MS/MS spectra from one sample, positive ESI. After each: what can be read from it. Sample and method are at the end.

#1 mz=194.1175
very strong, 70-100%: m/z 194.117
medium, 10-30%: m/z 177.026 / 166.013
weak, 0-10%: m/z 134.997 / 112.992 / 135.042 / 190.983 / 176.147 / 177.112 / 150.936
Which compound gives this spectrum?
Best ion formula, uncertain: C11H16NO2+. This scan alone may not settle the call. RT = 410 s

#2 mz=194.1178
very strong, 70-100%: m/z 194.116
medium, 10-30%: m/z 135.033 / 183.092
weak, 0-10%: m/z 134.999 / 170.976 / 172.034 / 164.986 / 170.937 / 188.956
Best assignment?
Best ion formula, uncertain: C11H16NO2+. This scan alone may not settle the call. RT = 411 s

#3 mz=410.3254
very strong, 70-100%: m/z 357.278 [C24H37O2+]
medium, 10-30%: m/z 358.280 / 410.326 [C24H44NO4+ precursor]
weak, 0-10%: m/z 375.284 / 395.227 / 215.177 / 339.266 [C24H35O+] / 247.169 / 149.132 [C11H17+] / 135.116 [C10H15+]
Best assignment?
[M+NH4]+ of C24H40O4; probably ChenoDeoxyCholic acid, CC(CCC(=O)O)C1CCC2C3C(O)CC4CC(O)CCC4(C)C3CCC12C or a near isomer. This scan alone may not settle the call. Confidence 0.79. RT = 404 s.
Structure candidates for C24H40O4 [M+NH4]+, most likely first: Deoxycholic acid, CC(CCC(=O)O)C1CCC2C3CCC4CC(O)CCC4(C)C3CC(O)C12C, p=0.30; ChenoDeoxyCholic acid, CC(CCC(=O)O)C1CCC2C3C(O)CC4CC(O)CCC4(C)C3CCC12C, p=0.08; Hyodeoxycholic acid, CC(CCC(=O)O)C1CCC2C3CC(O)C4CC(O)CCC4(C)C3CCC12C, p=0.08; CC(CCC(=O)O)C1CCC2C3CCC4CC(O)CCC4(C)C3C(O)CC12C, p=0.04; something else, p=0.50

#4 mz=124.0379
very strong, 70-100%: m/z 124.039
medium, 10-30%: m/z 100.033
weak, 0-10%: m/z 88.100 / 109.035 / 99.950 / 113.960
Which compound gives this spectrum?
Best ion formula, uncertain: C6H6NO2+. This scan alone may not settle the call. RT = 402 s

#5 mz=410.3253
very strong, 70-100%: m/z 357.276 [C24H37O2+]
strong, 30-70%: m/z 358.284
medium, 10-30%: m/z 355.265 / 375.293 / 157.097 / 408.312 / 359.286 / 373.277 / 129.068 [C10H9+] / 369.238
What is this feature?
[M+NH4]+ of C24H40O4; a weak lead is Deoxycholic acid, CC(CCC(=O)O)C1CCC2C3CCC4CC(O)CCC4(C)C3CC(O)C12C or something close to it. Confidence 0.68. RT = 409 s.
Structure candidates for C24H40O4 [M+NH4]+, most likely first: Hyodeoxycholic acid, CC(CCC(=O)O)C1CCC2C3CC(O)C4CC(O)CCC4(C)C3CCC12C, p=0.18; Deoxycholic acid, CC(CCC(=O)O)C1CCC2C3CCC4CC(O)CCC4(C)C3CC(O)C12C, p=0.12; something else, p=0.70

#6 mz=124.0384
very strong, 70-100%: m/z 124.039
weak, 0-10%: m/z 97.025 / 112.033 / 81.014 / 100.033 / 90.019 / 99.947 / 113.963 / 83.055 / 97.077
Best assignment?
Best ion formula, uncertain: C6H6NO2+. This scan alone may not settle the call. RT = 402 s

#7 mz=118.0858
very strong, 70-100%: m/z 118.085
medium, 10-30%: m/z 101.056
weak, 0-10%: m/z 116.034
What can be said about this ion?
Best ion formula, uncertain: C5H12NO2+. This scan alone may not settle the call. RT = 411 s

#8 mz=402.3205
very strong, 70-100%: m/z 402.321 [C22H44NO5+ precursor]
medium, 10-30%: m/z 300.289 [C18H38NO2+] / 282.278 [C18H36NO+] / 146.079
weak, 0-10%: m/z 366.301 [C22H40NO3+] / 301.296 / 126.056 [C6H8NO2+] / 367.275 / 348.283 / 366.262
Annotation?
Best ion formula, uncertain: C22H44NO5+. This scan alone may not settle the call. Confidence 0.80. RT = 411 s.
Structure candidates for C22H43NO5 [M+H]+, most likely first: CCCCCCCCCCCCCCC(OC(C)=O)C(O)C(CO)NC(C)=O, p=0.10; CCCCCCCCCCCCCCC(O)C(OC(C)=O)C(CO)NC(C)=O, p=0.07; [(2R,3S,4R)-2-acetamido-3,4-dihydroxyoctadecyl] acetate, CCCCCCCCCCCCCCC(O)C(O)C(COC(C)=O)NC(C)=O, p=0.06; CCCCCCCCCCCCCCC(OC(C)=O)C(OC(C)=O)C(N)CO, p=0.04; something else, p=0.73

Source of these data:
Organism: Mus musculus
Acquired on: maXis
Antibiotics: none
Strain: C57Bl/6
Extract: ethanol-water (9:1)
Time: 6 months
Genotype: wild type
Method: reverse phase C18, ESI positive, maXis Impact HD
Health: NASH, obesity
Treatment: high-fat diet
Material: feces
Study: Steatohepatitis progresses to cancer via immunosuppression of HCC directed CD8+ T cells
